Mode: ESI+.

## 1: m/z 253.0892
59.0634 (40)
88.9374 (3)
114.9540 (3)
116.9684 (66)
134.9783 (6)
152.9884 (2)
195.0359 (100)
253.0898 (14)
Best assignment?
The ion is C9H17O8+. Possibly formed in the source. Much of the strong signal is not assigned to this ion. Eluted at 305 s.

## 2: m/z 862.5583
361.2764 (12)
363.2896 (100) C23H39O3+
385.2719 (64)
585.4902 (24) C38H65O4+
803.5537 (11)
804.5496 (12) C46H79NO8P+ (C2H2O2 lost)
827.4986 (12)
827.5386 (15)
845.5339 (46) C48H78O10P+ (NH3 lost)
862.5648 (63) C48H81NO10P+ precursor
Which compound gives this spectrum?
Ion formula probably C48H81NO10P+. Eluted at 301 s.

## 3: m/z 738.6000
313.2708 (15)
313.2881 (19) C23H37+
575.5046 (100) C37H67O4+ (C10H13NO lost)
597.4927 (96) C39H65O4+ (C8H15NO lost)
597.5167 (13) C39H67NO3+•
599.4970 (24)
623.4987 (34)
695.4455 (21)
721.4916 (12)
738.5956 (52) C47H80NO5+ precursor
Annotation?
Ion formula probably C47H80NO5+. Eluted at 383 s.

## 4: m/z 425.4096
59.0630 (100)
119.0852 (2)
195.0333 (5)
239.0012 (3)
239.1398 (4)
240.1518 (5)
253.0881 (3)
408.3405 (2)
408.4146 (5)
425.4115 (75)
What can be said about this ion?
The ion is C26H53N2O2+. Another ion of the same compound would help confirm this. Much of the strong signal is not assigned to this ion. Eluted at 299 s.

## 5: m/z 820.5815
184.0742 (23) C5H15NO4P+
185.0781 (1)
341.3047 (1)
599.5079 (1)
621.4839 (3)
625.5166 (6)
762.5273 (4)
792.5509 (17) C45H79NO8P+ (C2H4 lost)
793.5560 (13)
820.5797 (100) C47H83NO8P+ precursor
Best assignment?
Ion formula probably C47H83NO8P+. This scan alone may not settle the call. Eluted at 344 s.

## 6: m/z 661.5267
264.2669 (13)
280.2652 (6) C18H34NO+
502.4976 (38) C34H64NO+ (C2H10NO5P lost)
502.5273 (3)
520.5073 (100) C34H66NO2+ (C2H8NO4P lost)
600.4676 (4)
600.4937 (1)
643.5201 (12) C36H72N2O5P+ (H2O lost)
661.5264 (58) C36H74N2O6P+ precursor
Which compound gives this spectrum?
Probably PE-Cer 34:1;O2, C36H73N2O6P, as [M+H]+. Eluted at 360 s.

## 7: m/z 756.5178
184.0755 (7) C12H10NO+
313.2751 (5) C19H37O3+
597.4823 (20)
615.4803 (5)
615.5054 (13)
639.4451 (7)
698.5181 (13)
738.4754 (5)
738.5067 (11) C41H73NO8P+ (H2O lost)
756.5217 (100) C41H75NO9P+ precursor
Identity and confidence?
Ion formula probably C41H75NO9P+. Likely class: Glycerophospholipids. Eluted at 308 s.

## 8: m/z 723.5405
146.9810 (1)
518.4882 (1)
540.4744 (21)
664.4667 (31) C36H68NNaO6P+ (C3H9N lost)
723.5392 (100) C39H77N2NaO6P+ precursor
Which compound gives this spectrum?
A weak lead: SM 34:2;O2, C39H77N2O6P, [M+Na]+. Eluted at 315 s.

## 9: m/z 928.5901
341.3044 (1)
651.5322 (100)
911.5618 (14) C49H84O13P+ (NH3 lost)
928.5889 (11) C49H87NO13P+ precursor
What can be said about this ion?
A weak lead: PI 40:6, C49H83O13P, [M+NH4]+. Eluted at 357 s.

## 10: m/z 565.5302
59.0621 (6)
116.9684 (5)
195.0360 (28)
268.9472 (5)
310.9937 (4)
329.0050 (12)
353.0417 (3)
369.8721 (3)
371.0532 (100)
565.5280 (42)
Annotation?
The ion is C35H69N2O3+. Another ion of the same compound would help confirm this. Much of the strong signal is not assigned to this ion. Eluted at 303 s.

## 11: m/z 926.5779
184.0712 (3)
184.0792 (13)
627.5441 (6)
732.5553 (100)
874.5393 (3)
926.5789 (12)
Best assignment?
Ion formula probably C47H86NNaO13P+. Another ion of the same compound would help confirm this. Eluted at 365 s.

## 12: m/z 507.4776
59.0641 (2)
59.0711 (4)
134.9742 (6)
135.1132 (8)
195.0362 (51)
307.1986 (8)
449.0150 (5)
489.4662 (79) C33H61O2+ (H2O lost)
490.4312 (11)
507.4772 (100) C33H63O3+ precursor
Best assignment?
Ion formula probably C33H63O3+. Another ion of the same compound would help confirm this. Eluted at 302 s.

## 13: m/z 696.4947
203.1804 (2)
238.2516 (2)
333.2514 (1)
336.2284 (25) C16H35NO4P+
361.2747 (49) C23H37O3+
410.2726 (3)
484.2816 (8) C25H43NO6P+
555.4718 (19)
678.4820 (2)
696.4930 (100) C39H71NO7P+ precursor
What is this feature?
A weak lead: PE O-34:5, C39H70NO7P, [M+H]+. Eluted at 365 s.

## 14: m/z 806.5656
184.0728 (50) C5H15NO4P+
207.9981 (5)
339.2937 (11) C24H37N+•
599.5016 (5) C39H67O4+
607.4705 (8)
621.4809 (100) C40H63NO4+•
647.4953 (50)
665.5132 (77)
763.4839 (5)
788.5170 (31)
Annotation?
Ion formula probably C46H81NO8P+. Eluted at 304 s.

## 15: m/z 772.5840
131.0850 (1)
198.0893 (8) C6H17NO4P+
290.2818 (2)
354.2774 (1)
385.2733 (100)
388.2608 (47) C20H39NO4P+
462.2950 (2)
508.2818 (6)
631.5062 (29) C36H72O6P+ (C7H11NO2 lost)
754.5140 (4)
What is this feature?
Ion formula probably C43H83NO8P+. Eluted at 374 s.

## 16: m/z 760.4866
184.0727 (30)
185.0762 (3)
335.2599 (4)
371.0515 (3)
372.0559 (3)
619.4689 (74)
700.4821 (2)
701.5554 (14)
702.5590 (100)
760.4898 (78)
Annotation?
Ion formula probably C43H71NO8P+. Eluted at 313 s.

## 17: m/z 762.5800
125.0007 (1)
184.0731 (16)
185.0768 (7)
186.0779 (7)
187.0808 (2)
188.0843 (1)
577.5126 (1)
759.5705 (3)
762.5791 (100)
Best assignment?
Ion formula probably C43H82NNaO6P+. Another ion of the same compound would help confirm this. Eluted at 374 s.

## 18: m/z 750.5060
184.0739 (100) C5H15NO4P+
325.2760 (6) C20H37O3+
575.5240 (3)
576.5006 (7) C36H66NO4+ (C6H7O4P lost)
577.5147 (17)
609.4885 (68) C40H65O4+ (C2H8NO4P lost)
703.5739 (66)
733.5453 (2)
748.1435 (3)
750.5025 (29) C42H73NO8P+ precursor
Annotation?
Ion formula probably C42H73NO8P+. Eluted at 347 s.

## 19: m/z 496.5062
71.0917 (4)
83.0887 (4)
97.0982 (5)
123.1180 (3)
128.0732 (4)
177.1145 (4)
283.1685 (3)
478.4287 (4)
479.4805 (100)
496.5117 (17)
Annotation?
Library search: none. Formula candidates: C32H66NO2+, score 0.87. Precursor loses NH3 to 479.4805. Eluted at 345 s.

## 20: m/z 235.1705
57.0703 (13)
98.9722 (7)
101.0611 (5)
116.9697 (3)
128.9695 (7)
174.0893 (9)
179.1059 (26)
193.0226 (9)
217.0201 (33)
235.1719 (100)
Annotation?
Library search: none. No confident formula. By mass alone: 101.0611 C5H9O2+, 57.0703 C4H9+. Eluted at 304 s.

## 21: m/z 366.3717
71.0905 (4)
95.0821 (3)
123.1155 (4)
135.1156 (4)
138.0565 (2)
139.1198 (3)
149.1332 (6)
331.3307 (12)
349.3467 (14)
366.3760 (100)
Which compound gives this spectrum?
The ion is C24H48NO+. Eluted at 330 s.

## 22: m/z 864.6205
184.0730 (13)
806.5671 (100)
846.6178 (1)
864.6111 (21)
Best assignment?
A weak lead: Hex2Cer 34:1;O2, C46H87NO13, [M+H]+. What was isolated is the M+2 isotope of that ion. Eluted at 357 s.

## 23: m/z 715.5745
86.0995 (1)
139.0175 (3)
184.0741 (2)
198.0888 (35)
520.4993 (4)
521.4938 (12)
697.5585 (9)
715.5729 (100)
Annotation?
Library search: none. Formula candidates: C41H79O9+, score 0.14. Eluted at 310 s.

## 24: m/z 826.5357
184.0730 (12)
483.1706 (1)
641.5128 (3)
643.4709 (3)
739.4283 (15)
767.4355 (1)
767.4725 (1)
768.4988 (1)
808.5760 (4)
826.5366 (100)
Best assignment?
Ion formula probably C48H77NO8P+. This spectrum alone may not be enough to confirm it. Eluted at 301 s.

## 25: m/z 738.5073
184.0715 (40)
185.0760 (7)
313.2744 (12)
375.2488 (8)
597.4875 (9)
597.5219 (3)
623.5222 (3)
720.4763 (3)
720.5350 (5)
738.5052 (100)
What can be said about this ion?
Ion formula probably C41H73NO8P+. Another ion of the same compound would help confirm this. Eluted at 303 s.

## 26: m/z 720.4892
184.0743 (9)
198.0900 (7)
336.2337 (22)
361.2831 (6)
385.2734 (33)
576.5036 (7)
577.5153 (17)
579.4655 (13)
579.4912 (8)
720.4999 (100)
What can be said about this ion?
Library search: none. Formula candidates: C39H72NNaO7P+, score 0.15. Eluted at 361 s.

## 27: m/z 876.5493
184.0756 (3) C12H10NO+
599.5005 (3)
693.4892 (23)
792.5391 (2)
816.4411 (1)
817.4744 (18) C47H71NaO8P+ (C3H9N lost)
831.5613 (1)
854.5907 (3)
855.5378 (1)
876.5498 (100) C50H80NNaO8P+ precursor
Which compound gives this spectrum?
Ion C50H80NNaO8P+, likely [M+Na]+ of C50H80NO8P; structure open. Likely class: Glycerophospholipids. Eluted at 344 s.

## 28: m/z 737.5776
184.0726 (39) C5H15NO4P+
195.0344 (2)
514.4572 (5)
638.4431 (5)
679.5042 (5) C35H72N2O8P+ (C4H10 lost)
697.5141 (2)
706.4943 (2)
706.5221 (2)
735.1788 (3)
737.5751 (100) C39H82N2O8P+ precursor
Annotation?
Ion C39H82N2O8P+, likely [M+NH4]+ of C39H78NO8P; structure open. Likely class: Glycerophospholipids. Eluted at 308 s.

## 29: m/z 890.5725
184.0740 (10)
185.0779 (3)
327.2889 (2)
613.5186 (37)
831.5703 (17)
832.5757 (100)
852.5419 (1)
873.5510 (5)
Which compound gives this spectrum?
The ion is C46H85NO13P+. Eluted at 344 s.

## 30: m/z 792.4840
184.0743 (100) C5H15NO4P+
185.0768 (26)
186.0785 (8)
623.4988 (17)
649.5148 (7)
650.5151 (3)
651.5267 (17) C42H69NO4+•
734.5602 (4)
774.5407 (3)
790.0242 (3)
What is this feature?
Probably PS 37:7, C43H70NO10P, as [M+H]+. Eluted at 359 s.

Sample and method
Source: Mus musculus
Genotype: db/db diabetic
Health: diabetic
Method: positive ion mode
Material: Kidney
Dataset: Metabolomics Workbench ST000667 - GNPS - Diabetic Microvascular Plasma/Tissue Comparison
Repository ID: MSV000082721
